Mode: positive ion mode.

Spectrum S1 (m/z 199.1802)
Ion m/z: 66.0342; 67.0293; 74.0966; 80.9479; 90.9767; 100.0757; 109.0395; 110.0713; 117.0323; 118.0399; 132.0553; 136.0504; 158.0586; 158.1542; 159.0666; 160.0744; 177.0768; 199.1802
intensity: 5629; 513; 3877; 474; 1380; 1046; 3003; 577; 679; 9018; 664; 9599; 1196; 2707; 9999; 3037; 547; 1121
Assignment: Tentative composition C11H23N2O+. This ion alone may not settle the call. Much of the strong signal is not assigned to this ion. RT 9.4 min.

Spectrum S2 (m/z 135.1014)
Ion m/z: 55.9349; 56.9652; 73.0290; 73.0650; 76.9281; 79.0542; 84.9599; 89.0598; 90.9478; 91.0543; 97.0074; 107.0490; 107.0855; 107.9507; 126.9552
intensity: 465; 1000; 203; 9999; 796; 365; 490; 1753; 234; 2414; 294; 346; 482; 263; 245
ann: -; -; -; C4H9O+ (piece *CCOCC); -; -; -; C4H9O2+ (C2H6O lost); -; -; -; -; -; -; -
Assignment: [M+H]+ of C6H14O3, probably 2-(2-Ethoxyethoxy)ethanol, CCOCCOCCO. This scan alone may not settle the call. Confidence 0.75. RT 0.8 min.
Candidates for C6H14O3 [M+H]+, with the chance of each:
- 2-(2-Ethoxyethoxy)ethanol, CCOCCOCCO: 0.75
- none of these: 0.25

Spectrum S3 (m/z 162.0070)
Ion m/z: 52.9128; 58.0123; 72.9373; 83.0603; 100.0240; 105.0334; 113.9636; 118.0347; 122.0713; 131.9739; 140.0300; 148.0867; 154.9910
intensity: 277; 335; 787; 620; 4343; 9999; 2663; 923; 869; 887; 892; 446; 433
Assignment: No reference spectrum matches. No confident formula. RT 6.9 min.

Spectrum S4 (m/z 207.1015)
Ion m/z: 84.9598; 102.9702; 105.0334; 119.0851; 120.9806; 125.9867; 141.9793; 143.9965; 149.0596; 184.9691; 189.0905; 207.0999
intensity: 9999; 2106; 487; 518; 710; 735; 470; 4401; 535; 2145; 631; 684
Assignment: Likely calcium adduct ion: CaC6H19N2O3+. Confidence 0.75. RT 1.7 min.

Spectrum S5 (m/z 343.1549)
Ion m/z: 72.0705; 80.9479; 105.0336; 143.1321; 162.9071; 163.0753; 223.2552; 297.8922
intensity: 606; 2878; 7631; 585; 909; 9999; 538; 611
ann: -; -; C7H5O+; -; -; C10H11O2+ (C10H12O3 lost); -; -
Assignment: Tentatively Di(propylene glycol) dibenzoate, CC(COCC(C)OC(=O)c1ccccc1)OC(=O)c1ccccc1 (C20H22O5, [M+H]+). Confidence 0.57. RT 8.8 min.
Candidates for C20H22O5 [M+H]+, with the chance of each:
- Di(propylene glycol) dibenzoate, CC(COCC(C)OC(=O)c1ccccc1)OC(=O)c1ccccc1: 0.57
- 2-(2-benzoyloxypropoxy)propyl benzoate, CC(COC(=O)c1ccccc1)OCC(C)OC(=O)c1ccccc1: 0.04
- none of these: 0.39

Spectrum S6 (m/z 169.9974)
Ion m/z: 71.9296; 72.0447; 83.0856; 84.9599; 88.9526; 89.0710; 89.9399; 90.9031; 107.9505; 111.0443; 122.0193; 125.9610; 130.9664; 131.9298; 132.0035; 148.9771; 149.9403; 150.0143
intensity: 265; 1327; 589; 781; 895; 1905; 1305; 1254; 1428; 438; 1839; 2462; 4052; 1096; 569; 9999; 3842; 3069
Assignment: Likely inorganic or metal-containing ion. Confidence 0.80. RT 2.0 min.

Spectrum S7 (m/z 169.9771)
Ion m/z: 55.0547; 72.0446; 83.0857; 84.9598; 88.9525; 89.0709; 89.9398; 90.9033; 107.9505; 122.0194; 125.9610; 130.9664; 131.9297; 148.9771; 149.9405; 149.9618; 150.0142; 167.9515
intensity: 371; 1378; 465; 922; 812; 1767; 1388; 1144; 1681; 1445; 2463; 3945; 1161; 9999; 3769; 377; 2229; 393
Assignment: Likely inorganic or metal-containing ion. Confidence 0.80. RT 0.7 min.

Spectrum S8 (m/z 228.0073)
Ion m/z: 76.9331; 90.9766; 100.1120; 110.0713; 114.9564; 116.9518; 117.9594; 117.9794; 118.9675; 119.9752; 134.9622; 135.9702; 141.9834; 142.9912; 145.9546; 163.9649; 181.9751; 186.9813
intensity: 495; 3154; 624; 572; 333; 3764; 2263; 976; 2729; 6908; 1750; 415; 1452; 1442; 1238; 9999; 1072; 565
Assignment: Likely inorganic or metal-containing ion. Confidence 0.80. RT 9.0 min.

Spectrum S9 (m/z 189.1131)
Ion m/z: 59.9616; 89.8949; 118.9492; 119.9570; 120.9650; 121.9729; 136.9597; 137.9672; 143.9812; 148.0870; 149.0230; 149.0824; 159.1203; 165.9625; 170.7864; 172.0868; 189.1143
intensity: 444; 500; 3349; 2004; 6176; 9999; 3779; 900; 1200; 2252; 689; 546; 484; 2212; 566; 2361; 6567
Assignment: Likely inorganic or metal-containing ion. Confidence 0.80. RT 7.3 min.

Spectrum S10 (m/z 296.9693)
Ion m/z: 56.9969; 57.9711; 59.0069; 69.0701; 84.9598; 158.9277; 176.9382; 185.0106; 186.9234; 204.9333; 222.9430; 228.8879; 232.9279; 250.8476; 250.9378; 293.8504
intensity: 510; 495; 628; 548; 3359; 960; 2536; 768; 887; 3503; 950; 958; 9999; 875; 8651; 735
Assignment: Likely inorganic or metal-containing ion. Confidence 0.80. RT 6.8 min.

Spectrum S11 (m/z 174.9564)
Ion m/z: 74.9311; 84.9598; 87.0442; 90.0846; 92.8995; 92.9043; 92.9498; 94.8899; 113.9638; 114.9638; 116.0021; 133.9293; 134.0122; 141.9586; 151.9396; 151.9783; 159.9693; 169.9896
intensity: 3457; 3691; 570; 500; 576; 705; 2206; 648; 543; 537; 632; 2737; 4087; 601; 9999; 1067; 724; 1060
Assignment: Likely inorganic or metal-containing ion. Confidence 0.80. RT 6.0 min.

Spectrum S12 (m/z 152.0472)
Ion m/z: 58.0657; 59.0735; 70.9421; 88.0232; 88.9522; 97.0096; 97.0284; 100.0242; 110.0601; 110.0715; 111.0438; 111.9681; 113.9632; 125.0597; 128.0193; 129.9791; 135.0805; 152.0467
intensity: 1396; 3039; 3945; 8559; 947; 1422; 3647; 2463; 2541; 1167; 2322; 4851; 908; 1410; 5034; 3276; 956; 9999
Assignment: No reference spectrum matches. No confident formula. RT 2.6 min.

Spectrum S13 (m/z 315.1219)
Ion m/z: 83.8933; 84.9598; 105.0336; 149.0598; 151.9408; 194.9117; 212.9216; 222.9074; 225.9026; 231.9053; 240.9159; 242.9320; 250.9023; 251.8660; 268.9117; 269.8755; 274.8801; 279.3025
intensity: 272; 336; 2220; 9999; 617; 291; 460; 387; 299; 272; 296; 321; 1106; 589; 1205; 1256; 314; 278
ann: -; -; C7H5O+ benzoyl; C9H9O2+ (piece *CCOC(=O)c1ccccc1); -; -; -; -; -; -; -; -; -; -; -; -; -; -
Assignment: [M+H]+ of C18H18O5, probably Diethylene glycol dibenzoate, O=C(OCCOCCOC(=O)c1ccccc1)c1ccccc1. Confidence 0.82. RT 7.5 min.
Candidates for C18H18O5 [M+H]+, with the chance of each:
- Diethylene glycol dibenzoate, O=C(OCCOCCOC(=O)c1ccccc1)c1ccccc1: 0.82
- none of these: 0.18

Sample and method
Acquired on: Q Exactive
Run type: blank
Method: C18 RP-UHPLC Q Exactive positive
Title: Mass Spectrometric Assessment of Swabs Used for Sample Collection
